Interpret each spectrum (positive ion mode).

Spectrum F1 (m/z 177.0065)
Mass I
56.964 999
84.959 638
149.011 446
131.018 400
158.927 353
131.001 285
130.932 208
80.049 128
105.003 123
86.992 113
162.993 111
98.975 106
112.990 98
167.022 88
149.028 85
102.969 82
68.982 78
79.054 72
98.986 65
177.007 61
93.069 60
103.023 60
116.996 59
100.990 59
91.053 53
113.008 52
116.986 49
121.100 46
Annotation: Likely metal adduct ion. RT 51 s.

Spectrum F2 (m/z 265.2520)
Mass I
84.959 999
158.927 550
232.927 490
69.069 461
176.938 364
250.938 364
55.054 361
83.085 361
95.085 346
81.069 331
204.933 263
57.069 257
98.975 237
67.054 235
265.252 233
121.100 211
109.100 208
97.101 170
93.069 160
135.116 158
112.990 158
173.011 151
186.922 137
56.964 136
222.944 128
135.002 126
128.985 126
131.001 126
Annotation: The ion is C18H33O+. Some main peaks are unassigned, so the spectrum may be mixed. RT 52 s.

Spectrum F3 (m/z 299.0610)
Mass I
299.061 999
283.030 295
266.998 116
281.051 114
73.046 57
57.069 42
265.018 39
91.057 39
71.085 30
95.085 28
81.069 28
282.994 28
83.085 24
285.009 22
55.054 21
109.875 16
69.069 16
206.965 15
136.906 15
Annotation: Small ions: 95.085 C7H11+, 83.085 C6H11+, 81.069 C6H9+, 71.085 C5H11+, 69.069 C5H9+, 57.069 C4H9+, 55.054 C4H7+. RT 53 s.

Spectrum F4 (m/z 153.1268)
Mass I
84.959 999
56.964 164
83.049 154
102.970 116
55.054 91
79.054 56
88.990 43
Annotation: C10H17O+; most likely C10H16O as [M+H]+. No structure assigned. Some main peaks are unassigned, so the spectrum may be mixed. RT 53 s.

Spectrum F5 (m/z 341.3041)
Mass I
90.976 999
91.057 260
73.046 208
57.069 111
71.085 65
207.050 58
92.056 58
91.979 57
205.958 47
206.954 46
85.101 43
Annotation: The ion is C21H41O3+. A better scan would help confirm this. Some main peaks are unassigned, so the spectrum may be mixed. RT 53 s.

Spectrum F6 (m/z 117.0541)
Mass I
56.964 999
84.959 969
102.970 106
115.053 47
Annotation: Best ion formula, uncertain: C5H9O3+. The call may need more than this one scan. Some main peaks are unassigned, so the spectrum may be mixed. RT 53 s.

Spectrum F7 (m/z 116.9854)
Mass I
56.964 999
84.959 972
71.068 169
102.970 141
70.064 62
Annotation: Likely inorganic or metal-containing ion. RT 57 s.

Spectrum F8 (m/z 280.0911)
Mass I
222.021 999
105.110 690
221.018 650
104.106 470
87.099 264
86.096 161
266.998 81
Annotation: The ion is C8H20NNaO6P+. Some main peaks are unassigned, so the spectrum may be mixed. RT 62 s.

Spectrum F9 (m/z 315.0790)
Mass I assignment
315.079 999 C10H16N2NaO8+ precursor
182.041 165 C6H9NNaO4+
257.074 101 C8H14N2NaO6+
239.064 25 C10H11N2O5+
71.085 21 C5H11+
306.001 18
152.044 17
Annotation: Likely EDTA, O=C(O)CN(CCN(CC(=O)O)CC(=O)O)CC(=O)O (C10H16N2O8, [M+Na]+). Class: Carboxylic acids and derivatives. RT 62 s.
Possible structures for C10H16N2O8 [M+Na]+ (probability): EDTA, O=C(O)CN(CCN(CC(=O)O)CC(=O)O)CC(=O)O (88%); something else (12%)

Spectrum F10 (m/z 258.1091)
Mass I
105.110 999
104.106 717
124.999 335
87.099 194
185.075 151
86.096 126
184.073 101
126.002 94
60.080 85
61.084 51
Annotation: The ion is C8H21NO6P+. Some main peaks are unassigned, so the spectrum may be mixed. RT 62 s.

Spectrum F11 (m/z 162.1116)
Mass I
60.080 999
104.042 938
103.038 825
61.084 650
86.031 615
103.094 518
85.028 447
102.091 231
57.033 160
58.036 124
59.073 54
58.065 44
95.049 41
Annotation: The ion is C7H16NO3+. Some main peaks are unassigned, so the spectrum may be mixed. RT 64 s.

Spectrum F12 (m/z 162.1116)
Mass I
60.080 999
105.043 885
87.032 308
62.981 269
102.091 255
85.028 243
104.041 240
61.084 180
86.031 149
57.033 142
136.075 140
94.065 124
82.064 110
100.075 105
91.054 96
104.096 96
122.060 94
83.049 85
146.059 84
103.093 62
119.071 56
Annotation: The ion is C7H16NO3+. RT 65 s.

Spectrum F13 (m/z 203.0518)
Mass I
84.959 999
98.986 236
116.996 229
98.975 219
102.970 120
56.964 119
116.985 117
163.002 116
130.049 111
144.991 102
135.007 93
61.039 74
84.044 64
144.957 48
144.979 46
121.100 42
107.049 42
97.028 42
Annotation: Probably not a sample metabolite as such: calcium adduct ion, CaC6H15N2OS+. RT 65 s.

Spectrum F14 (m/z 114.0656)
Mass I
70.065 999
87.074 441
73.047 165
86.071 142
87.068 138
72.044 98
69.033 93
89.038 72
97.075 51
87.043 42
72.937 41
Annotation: The ion is C4H8N3O+. A better scan would help confirm this. RT 66 s.

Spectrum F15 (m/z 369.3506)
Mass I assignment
91.057 999
285.008 801
73.046 700
147.116 588 C11H15+
95.085 560 C7H11+
109.100 513 C8H13+
161.132 450 C12H17+
81.069 438 C6H9+
135.116 435 C10H15+
148.119 385
162.135 315
83.085 269 C6H11+
69.069 239 C5H9+
57.069 235 C4H9+
173.029 232
110.104 215
133.100 211 C10H13+
121.100 206 C9H13+
96.088 203
67.054 200 C5H7+
93.069 193 C7H9+
97.100 189 C7H13+
107.085 187 C8H11+
71.085 184 C5H11+
136.119 181
123.116 176 C9H15+
255.025 170
149.132 168 C11H17+
Annotation: The ion is C27H45+. Class: Steroids and steroid derivatives. A better scan would help confirm this. RT 66 s.
Possible structures (probability): Cholestan-3-One, CC(C)CCCC(C)C1CCC2C3CCC4CC(=O)CCC4(C)C3CCC12C as [M+H-H2O]+ (16%); 5-beta-cholestan-3-beta,6-beta-diol, CC(C)CCCC(C)C1CCC2C3CC(O)C4CC(O)CCC4(C)C3CCC12C as [M+H-2H2O]+ (6%); 5beta-cholestane-3alpha,7alpha-diol, CC(C)CCCC(C)C1CCC2C3C(O)CC4CC(O)CCC4(C)C3CCC12C as [M+H-2H2O]+ (6%); 5alpha-Hydroxycholesterol, CC(C)CCCC(C)C1CCC2C3CCC4(O)CC(O)CCC4(C)C3CCC12C as [M+H-2H2O]+ (5%); CC(C)CCCC(C)C1CCC2C3CCC4CC(O)CC(O)C4(C)C3CCC12C as [M+H-2H2O]+ (5%); something else (62%)

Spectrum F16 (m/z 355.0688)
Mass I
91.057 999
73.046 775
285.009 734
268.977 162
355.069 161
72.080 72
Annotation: Likely siloxane background ion. RT 67 s.

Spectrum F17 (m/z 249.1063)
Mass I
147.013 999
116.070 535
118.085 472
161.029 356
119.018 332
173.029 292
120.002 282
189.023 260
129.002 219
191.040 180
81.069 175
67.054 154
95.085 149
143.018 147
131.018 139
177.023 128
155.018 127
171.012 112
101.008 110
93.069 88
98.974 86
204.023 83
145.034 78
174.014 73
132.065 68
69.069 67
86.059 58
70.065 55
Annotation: Small ions: 132.065 C5H10NO3+, 118.085 C5H12NO2+, 116.070 C5H10NO2+, 95.085 C7H11+, 93.069 C7H9+, 86.059 C4H8NO+, 81.069 C6H9+, 70.065 C4H8N+, 69.069 C5H9+, 67.054 C5H7+. RT 67 s.

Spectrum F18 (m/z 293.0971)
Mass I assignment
132.065 999 C5H10NO3+
161.063 942
133.068 892
160.060 715 C6H10NO4+ from *CCN(CC(=O)O)CC(=O)O
86.059 211 C4H8NO+
114.054 179 C5H8NO2+
88.039 174 C3H6NO2+
74.059 161 C3H8NO+
115.058 153
87.063 122
60.044 105 C2H6NO+
102.054 80 C4H8NO2+
89.042 73
56.049 60 C3H6N+
75.063 56
103.058 49
Annotation: Likely EDTA, O=C(O)CN(CCN(CC(=O)O)CC(=O)O)CC(=O)O (C10H16N2O8, [M+H]+). RT 67 s.
Possible structures for C10H16N2O8 [M+H]+ (probability): EDTA, O=C(O)CN(CCN(CC(=O)O)CC(=O)O)CC(=O)O (90%); something else (10%)

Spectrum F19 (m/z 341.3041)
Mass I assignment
91.057 999
73.046 737
57.069 689 C4H9+
71.085 461 C5H11+
341.304 407 C21H41O3+ precursor
85.100 284 C6H13+
57.033 219 C3H5O+
95.085 214 C7H11+
81.069 128 C6H9+
324.986 121
83.085 105 C6H11+
69.069 102 C5H9+
109.100 97 C8H13+
55.054 89 C4H7+
97.100 81 C7H13+
67.054 78 C5H7+
61.010 44
Annotation: The ion is C21H41O3+. Class: Glycerolipids. RT 67 s.

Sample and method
Organism: Homo sapiens
MS platform: Orbitrap Fusion Lumos
Study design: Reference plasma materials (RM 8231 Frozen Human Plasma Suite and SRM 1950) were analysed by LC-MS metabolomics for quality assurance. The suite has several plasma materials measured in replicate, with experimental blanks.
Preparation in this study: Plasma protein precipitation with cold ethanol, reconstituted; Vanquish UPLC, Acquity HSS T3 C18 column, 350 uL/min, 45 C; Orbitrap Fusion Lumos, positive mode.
Run details: material: plasma (NIST RM 8231 suite); method: C18 HSS T3, positive mode; extract: cold ethanol protein precipitation; group: suite 3 material C
Project: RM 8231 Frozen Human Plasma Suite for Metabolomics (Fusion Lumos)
